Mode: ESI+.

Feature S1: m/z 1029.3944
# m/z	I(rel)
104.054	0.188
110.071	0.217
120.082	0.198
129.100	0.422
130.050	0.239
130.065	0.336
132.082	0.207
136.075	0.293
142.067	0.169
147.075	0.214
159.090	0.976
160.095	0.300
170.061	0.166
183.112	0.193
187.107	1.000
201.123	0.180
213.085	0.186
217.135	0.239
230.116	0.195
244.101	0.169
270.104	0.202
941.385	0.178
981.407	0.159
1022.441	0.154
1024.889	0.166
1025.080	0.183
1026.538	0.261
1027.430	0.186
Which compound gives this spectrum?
Small ions: 147.075 C5H11N2O3+, 130.065 C9H8N+, 130.050 C5H8NO3+. Often a marker: 130.065 (indole methylene); isomers are possible. No confident formula. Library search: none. Observed at 3.7 min.

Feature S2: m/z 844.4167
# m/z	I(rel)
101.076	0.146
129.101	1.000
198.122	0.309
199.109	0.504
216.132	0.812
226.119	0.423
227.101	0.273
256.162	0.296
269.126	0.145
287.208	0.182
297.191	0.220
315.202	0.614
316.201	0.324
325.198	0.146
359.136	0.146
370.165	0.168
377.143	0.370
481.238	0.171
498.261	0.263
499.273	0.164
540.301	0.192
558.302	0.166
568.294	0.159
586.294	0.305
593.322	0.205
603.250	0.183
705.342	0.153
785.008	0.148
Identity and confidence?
No confident formula. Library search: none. Observed at 3.7 min.

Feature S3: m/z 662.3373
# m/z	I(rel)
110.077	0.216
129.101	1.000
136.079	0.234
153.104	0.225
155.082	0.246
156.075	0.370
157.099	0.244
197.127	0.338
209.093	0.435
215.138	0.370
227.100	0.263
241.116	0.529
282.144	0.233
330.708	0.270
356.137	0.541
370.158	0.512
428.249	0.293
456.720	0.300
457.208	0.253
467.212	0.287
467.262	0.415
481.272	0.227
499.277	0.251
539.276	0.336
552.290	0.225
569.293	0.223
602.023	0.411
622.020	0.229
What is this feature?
No confident formula. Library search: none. Observed at 4.1 min.

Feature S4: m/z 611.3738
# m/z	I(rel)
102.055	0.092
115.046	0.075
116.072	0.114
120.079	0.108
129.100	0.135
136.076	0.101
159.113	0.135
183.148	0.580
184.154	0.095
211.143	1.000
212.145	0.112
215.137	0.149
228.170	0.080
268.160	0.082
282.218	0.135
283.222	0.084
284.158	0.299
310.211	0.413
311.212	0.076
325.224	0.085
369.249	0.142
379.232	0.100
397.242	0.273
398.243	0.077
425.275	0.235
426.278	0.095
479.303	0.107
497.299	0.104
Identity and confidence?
Small ions: 136.076 C8H10NO+, 102.055 C4H8NO2+. No confident formula. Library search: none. Observed at 4.2 min.

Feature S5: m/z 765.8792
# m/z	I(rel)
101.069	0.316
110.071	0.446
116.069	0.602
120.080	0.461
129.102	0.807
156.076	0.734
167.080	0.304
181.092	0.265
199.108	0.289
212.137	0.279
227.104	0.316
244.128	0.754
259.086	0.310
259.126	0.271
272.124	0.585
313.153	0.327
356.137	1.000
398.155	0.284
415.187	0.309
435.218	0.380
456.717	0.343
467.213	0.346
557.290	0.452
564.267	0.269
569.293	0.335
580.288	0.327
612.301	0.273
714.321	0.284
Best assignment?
Small ions: 120.080 C8H10N+, 116.069 C5H10NO2+. Often a marker: 120.080 (phenylalanine immonium); isomers are possible. No confident formula. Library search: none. Observed at 4.3 min.

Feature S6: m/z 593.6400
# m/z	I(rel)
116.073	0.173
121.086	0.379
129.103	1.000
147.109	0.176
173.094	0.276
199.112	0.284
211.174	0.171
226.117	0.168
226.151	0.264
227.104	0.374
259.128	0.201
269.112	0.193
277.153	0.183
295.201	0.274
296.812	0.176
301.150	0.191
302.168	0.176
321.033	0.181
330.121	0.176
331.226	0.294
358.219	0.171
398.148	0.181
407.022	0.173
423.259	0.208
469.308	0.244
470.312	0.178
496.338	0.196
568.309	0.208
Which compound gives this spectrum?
Small ions: 129.103 C6H13N2O+, 121.086 C5H13O3+. No confident formula. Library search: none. Observed at 4.7 min.

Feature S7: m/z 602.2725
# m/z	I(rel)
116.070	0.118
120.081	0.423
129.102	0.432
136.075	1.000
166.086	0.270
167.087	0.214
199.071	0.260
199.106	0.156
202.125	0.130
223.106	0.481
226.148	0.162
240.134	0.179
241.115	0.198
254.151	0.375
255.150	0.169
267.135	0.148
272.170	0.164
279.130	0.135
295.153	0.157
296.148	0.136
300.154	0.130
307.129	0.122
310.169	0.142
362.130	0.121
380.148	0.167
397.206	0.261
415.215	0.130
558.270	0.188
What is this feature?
Small ions: 120.081 C8H10N+, 116.070 C5H10NO2+. Often a marker: 120.081 (phenylalanine immonium); isomers are possible. No confident formula. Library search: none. Observed at 4.7 min.

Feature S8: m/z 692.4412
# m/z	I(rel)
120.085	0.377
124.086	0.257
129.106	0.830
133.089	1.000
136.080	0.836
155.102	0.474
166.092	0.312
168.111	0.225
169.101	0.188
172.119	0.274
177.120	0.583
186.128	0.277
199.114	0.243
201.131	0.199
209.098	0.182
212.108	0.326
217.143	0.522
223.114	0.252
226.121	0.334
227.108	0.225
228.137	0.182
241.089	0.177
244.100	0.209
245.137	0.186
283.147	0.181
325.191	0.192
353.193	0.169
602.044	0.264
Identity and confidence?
Small ions: 169.101 C13H13+. No confident formula. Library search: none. Observed at 5.3 min.

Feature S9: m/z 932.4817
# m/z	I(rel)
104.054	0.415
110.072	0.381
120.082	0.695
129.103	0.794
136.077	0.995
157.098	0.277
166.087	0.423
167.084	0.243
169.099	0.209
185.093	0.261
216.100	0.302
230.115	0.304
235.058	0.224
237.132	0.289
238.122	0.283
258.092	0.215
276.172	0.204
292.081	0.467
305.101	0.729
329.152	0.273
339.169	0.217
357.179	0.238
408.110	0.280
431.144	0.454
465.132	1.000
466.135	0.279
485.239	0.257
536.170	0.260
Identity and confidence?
Small ions: 120.082 C8H10N+. Often a marker: 120.082 (phenylalanine immonium); isomers are possible. No confident formula. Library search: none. Observed at 5.4 min.

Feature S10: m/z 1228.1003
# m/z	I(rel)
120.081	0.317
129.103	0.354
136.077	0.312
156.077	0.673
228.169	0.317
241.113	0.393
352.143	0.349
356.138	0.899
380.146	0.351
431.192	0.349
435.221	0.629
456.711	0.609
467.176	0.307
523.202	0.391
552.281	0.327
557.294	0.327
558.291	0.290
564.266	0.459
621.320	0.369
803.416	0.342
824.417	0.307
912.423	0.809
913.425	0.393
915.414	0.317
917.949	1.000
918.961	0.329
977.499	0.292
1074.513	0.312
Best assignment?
Small ions: 129.103 C6H13N2O+, 120.081 C8H10N+. Often a marker: 120.081 (phenylalanine immonium); isomers are possible. No confident formula. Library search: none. Observed at 5.7 min.

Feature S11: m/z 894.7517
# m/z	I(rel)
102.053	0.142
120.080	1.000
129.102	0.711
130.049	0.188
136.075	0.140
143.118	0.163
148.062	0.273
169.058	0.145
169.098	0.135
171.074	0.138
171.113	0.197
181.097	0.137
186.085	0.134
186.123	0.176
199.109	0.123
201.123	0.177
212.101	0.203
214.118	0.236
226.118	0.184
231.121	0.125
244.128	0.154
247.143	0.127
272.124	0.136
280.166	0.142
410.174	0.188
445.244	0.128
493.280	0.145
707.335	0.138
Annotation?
Ion formula probably C57H100NO6+. Observed at 5.9 min.

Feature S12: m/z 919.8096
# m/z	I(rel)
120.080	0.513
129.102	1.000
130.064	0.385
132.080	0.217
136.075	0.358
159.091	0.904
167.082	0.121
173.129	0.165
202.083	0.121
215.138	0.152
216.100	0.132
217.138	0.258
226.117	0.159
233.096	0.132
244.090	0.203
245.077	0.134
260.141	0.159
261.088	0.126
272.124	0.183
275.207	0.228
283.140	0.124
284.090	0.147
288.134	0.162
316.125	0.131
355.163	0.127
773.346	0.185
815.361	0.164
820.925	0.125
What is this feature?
Small ions: 159.091 C10H11N2+, 120.080 C8H10N+. Often a marker: 159.091 (tryptophan immonium), 120.080 (phenylalanine immonium); isomers are possible. No confident formula. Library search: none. Observed at 6.0 min.

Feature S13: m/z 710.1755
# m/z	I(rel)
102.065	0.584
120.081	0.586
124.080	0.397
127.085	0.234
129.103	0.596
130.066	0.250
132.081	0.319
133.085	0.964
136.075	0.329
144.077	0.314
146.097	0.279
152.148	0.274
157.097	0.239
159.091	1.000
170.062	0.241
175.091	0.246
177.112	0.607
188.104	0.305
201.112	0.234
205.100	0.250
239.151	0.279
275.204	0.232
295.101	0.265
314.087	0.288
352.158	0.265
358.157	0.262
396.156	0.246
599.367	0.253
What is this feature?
Small ions: 146.097 C10H12N+, 132.081 C9H10N+, 130.066 C9H8N+, 129.103 C6H13N2O+, 120.081 C8H10N+, 102.065 C3H8N3O+. Often a marker: 130.066 (indole methylene), 120.081 (phenylalanine immonium); isomers are possible. No confident formula. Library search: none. Observed at 6.1 min.

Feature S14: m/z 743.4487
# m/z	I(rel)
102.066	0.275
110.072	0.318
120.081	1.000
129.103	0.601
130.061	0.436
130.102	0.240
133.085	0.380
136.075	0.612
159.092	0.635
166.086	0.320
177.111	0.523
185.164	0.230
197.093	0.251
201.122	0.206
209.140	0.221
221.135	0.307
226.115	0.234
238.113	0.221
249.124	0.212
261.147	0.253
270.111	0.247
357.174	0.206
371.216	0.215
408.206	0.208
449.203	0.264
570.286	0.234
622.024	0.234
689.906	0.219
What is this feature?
Small ions: 120.081 C8H10N+. Often a marker: 120.081 (phenylalanine immonium); isomers are possible. No confident formula. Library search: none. Observed at 6.2 min.

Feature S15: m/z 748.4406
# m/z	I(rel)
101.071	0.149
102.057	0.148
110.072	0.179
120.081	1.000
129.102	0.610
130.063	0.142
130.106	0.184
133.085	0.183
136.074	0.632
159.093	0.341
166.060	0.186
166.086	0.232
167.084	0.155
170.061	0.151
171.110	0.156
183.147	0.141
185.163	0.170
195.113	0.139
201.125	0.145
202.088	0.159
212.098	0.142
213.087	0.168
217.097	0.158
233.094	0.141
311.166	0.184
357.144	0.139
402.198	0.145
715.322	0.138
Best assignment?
Small ions: 120.081 C8H10N+, 101.071 C4H9N2O+. Often a marker: 120.081 (phenylalanine immonium); isomers are possible. No confident formula. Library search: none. Observed at 6.2 min.

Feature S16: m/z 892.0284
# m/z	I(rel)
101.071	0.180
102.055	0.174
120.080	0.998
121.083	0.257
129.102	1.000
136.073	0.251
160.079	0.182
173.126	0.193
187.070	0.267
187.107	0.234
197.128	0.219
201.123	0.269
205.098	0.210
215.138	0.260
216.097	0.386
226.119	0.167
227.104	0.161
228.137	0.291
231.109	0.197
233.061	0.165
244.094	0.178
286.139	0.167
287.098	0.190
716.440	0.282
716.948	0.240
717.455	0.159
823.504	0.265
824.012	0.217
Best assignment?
Small ions: 102.055 C4H8NO2+, 101.071 C4H9N2O+. No confident formula. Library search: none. Observed at 6.7 min.

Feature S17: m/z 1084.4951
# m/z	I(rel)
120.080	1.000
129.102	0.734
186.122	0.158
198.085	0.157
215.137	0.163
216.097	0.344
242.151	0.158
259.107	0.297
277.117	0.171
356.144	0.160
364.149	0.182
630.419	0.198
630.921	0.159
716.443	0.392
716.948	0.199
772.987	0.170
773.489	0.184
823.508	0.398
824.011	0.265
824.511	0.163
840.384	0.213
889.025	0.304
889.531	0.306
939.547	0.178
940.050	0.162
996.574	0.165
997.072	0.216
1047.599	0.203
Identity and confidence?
Small ions: 120.080 C8H10N+. Often a marker: 120.080 (phenylalanine immonium); isomers are possible. No confident formula. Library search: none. Observed at 6.7 min.

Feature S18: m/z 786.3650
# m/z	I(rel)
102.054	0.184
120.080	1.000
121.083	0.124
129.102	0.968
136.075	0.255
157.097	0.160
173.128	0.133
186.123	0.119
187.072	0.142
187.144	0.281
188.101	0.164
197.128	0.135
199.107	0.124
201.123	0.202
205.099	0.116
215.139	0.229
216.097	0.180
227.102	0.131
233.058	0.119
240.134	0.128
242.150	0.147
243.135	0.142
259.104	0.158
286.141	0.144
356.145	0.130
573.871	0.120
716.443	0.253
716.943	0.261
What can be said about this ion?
Small ions: 120.080 C8H10N+, 102.054 C4H8NO2+. Often a marker: 120.080 (phenylalanine immonium); isomers are possible. No confident formula. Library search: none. Observed at 6.7 min.

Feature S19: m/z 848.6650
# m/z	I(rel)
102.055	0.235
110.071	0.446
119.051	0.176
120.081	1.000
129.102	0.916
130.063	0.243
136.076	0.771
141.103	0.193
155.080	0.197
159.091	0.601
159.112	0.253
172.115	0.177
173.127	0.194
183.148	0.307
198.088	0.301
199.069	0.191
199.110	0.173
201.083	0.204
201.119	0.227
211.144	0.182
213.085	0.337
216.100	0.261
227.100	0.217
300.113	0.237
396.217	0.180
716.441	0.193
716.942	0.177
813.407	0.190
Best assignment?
Small ions: 120.081 C8H10N+, 102.055 C4H8NO2+. Often a marker: 120.081 (phenylalanine immonium); isomers are possible. No confident formula. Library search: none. Observed at 6.7 min.

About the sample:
Species: Homo sapiens
MS platform: maXis
Material: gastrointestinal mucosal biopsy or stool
Method: aqueous extract, maXis
Title: Human dataset
